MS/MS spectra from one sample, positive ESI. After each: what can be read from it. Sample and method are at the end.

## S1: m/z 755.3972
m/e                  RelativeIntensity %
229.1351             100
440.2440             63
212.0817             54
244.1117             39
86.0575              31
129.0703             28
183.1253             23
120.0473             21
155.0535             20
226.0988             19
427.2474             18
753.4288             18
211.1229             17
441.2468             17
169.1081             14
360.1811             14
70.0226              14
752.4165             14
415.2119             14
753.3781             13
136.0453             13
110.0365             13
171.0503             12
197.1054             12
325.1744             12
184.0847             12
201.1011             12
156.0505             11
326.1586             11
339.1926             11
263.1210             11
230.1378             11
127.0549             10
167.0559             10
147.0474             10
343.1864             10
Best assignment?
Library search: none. No formula scored well. Small ions: 169.1081 C7H13N4O+, 127.0549 C10H7+. It comes off at 2.9 min.

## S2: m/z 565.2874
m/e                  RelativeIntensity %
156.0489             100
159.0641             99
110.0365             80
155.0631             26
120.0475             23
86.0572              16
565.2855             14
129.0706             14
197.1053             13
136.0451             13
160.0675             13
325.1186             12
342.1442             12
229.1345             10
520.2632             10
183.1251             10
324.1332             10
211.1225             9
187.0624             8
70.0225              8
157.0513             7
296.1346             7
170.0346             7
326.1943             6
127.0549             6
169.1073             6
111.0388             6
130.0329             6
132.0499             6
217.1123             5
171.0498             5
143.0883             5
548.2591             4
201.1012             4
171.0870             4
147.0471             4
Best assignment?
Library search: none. No formula scored well. Neutral losses: CH3NO to 520.2632. Small ions: 127.0549 C10H7+. It comes off at 2.9 min.

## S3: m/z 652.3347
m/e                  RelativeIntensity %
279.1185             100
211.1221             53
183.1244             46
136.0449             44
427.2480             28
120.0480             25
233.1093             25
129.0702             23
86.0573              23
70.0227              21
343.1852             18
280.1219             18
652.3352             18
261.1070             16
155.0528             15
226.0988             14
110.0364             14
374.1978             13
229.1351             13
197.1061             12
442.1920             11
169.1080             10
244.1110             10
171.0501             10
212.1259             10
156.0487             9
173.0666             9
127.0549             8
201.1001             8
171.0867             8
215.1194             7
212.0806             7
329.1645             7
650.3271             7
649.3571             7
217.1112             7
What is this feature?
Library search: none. No formula scored well. Small ions: 169.1080 C7H13N4O+, 127.0549 C10H7+. It comes off at 2.9 min.

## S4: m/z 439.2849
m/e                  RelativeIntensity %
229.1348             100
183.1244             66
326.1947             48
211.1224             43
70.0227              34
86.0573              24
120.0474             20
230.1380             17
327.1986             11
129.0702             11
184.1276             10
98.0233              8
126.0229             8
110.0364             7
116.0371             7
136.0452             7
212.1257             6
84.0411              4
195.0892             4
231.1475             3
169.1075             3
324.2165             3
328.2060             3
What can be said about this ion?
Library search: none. No formula scored well. Small ions: 98.0233 C4H4NO2+. It comes off at 2.9 min.

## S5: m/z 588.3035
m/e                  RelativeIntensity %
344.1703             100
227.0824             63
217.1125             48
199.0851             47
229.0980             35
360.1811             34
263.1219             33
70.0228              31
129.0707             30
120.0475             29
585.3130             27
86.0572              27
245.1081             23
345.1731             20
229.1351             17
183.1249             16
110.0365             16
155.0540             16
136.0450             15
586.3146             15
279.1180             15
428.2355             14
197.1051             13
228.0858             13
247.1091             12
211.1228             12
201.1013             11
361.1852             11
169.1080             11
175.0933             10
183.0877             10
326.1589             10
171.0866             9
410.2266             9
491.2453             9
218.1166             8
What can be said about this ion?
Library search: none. No formula scored well. Small ions: 169.1080 C7H13N4O+. It comes off at 2.9 min.

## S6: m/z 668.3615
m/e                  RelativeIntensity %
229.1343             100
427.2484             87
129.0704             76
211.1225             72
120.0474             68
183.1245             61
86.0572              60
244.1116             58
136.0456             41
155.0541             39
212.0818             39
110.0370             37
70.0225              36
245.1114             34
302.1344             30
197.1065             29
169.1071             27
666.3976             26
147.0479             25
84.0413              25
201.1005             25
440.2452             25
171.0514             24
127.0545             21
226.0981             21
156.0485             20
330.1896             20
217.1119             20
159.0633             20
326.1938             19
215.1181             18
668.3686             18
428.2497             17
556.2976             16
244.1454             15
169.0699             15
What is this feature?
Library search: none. No formula scored well. Small ions: 127.0545 C10H7+. It comes off at 2.9 min.

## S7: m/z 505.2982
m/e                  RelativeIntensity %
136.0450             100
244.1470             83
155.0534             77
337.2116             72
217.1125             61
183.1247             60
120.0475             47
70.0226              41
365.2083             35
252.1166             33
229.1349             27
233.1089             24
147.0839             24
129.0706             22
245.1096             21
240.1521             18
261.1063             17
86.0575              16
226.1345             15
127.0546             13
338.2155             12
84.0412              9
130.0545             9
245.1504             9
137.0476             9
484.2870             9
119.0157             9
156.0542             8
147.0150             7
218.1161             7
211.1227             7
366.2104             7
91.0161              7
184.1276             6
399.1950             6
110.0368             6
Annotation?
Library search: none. No formula scored well. Small ions: 127.0546 C10H7+. It comes off at 3.0 min.

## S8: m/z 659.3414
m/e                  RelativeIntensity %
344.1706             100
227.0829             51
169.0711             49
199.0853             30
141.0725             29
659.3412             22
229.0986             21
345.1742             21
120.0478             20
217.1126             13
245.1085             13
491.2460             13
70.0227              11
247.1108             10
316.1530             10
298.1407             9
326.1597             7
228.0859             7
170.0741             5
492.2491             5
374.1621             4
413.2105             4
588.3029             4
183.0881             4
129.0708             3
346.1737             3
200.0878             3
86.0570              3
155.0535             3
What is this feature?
Tentative composition C32H47N6O9+. This spectrum alone may not be enough to confirm it. It comes off at 3.0 min.
Chance of each structure for C32H46N6O9 [M+H]+: CC(N)C(=O)N1CCCC1C(=O)NC(Cc1ccccc1)C(=O)N1CCCC1C(=O)NC(CCC(=O)O)C(=O)NC(C(=O)O)C(C)C (in silico): 0.15; none of these: 0.85
Peaks: 199.0853: C10H9N5+•; 247.1108: C18H15O+; 298.1407: C13H20N3O5+; 491.2460: C19H35N6O9+; 659.3412: precursor

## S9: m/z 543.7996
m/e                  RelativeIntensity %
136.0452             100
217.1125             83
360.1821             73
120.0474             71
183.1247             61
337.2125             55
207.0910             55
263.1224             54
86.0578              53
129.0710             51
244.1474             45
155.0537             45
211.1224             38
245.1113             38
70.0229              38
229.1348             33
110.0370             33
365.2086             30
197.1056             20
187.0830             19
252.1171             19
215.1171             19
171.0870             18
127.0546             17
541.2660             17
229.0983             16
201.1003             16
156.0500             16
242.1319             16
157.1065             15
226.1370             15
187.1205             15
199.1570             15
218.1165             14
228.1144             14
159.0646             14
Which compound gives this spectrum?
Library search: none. No formula scored well. Small ions: 171.0870 C6H11N4O2+, 127.0546 C10H7+. It comes off at 3.0 min.

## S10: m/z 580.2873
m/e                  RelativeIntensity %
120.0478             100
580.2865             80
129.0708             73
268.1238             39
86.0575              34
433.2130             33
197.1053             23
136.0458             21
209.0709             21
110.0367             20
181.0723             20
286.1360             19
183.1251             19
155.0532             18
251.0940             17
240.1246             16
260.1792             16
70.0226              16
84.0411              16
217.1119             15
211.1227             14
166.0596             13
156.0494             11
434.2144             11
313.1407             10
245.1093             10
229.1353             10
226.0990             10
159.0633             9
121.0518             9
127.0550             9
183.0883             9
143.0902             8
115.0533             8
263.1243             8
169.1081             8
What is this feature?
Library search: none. No formula scored well. Small ions: 169.1081 C7H13N4O+, 127.0550 C10H7+. It comes off at 3.0 min.

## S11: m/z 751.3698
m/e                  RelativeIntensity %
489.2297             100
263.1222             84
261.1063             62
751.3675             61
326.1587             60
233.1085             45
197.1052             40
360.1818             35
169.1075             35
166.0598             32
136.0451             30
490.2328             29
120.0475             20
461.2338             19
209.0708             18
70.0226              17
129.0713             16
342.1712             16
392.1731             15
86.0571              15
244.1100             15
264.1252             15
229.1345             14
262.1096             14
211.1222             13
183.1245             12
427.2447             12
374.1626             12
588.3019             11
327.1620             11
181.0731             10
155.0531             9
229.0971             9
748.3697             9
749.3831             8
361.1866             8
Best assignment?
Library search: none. No formula scored well. Small ions: 169.1075 C7H13N4O+. It comes off at 3.1 min.

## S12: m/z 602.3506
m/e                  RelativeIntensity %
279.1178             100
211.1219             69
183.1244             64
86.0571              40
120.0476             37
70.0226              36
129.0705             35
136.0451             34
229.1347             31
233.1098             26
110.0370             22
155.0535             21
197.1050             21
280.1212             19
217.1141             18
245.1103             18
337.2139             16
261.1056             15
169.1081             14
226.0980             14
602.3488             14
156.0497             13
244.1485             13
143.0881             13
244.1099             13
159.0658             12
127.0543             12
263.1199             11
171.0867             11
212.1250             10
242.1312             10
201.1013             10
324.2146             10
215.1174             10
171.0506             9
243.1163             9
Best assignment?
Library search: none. No formula scored well. Small ions: 169.1081 C7H13N4O+, 127.0543 C10H7+. It comes off at 3.1 min.

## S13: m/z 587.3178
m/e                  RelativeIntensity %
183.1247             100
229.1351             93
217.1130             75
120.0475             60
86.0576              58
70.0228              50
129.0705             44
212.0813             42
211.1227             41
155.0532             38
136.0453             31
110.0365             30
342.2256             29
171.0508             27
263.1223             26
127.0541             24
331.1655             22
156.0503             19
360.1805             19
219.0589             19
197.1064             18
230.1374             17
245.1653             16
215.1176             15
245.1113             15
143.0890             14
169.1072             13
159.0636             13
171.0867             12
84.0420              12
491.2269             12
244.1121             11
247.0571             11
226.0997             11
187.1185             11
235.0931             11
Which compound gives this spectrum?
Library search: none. No formula scored well. Small ions: 127.0541 C10H7+. It comes off at 3.1 min.

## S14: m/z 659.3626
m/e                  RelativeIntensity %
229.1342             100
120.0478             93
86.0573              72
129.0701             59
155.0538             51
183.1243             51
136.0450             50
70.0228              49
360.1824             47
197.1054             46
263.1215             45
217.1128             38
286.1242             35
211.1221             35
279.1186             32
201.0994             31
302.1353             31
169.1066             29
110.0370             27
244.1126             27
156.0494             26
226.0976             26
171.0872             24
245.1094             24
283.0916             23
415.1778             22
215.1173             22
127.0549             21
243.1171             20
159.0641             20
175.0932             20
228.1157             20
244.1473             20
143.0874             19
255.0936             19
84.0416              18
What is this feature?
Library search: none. No formula scored well. Small ions: 171.0872 C6H11N4O2+, 127.0549 C10H7+. It comes off at 3.1 min.

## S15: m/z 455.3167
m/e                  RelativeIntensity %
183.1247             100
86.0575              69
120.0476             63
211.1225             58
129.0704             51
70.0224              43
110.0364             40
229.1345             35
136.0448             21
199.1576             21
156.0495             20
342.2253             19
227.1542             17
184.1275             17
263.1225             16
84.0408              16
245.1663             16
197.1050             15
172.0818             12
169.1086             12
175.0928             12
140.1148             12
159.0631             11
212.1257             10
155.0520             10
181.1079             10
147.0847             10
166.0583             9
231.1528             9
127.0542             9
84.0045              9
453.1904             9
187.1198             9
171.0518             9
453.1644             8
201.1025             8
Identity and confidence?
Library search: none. No formula scored well. Small ions: 127.0542 C10H7+. It comes off at 3.2 min.

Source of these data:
Species: Paenibacillus
Mass spectrometer: impact HD
Study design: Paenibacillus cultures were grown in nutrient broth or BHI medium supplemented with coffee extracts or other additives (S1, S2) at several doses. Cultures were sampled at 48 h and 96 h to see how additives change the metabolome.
Time: 96 h
Medium: Nutrient Broth
Treatment: coffee extract
Material: bacterial culture extract
Title: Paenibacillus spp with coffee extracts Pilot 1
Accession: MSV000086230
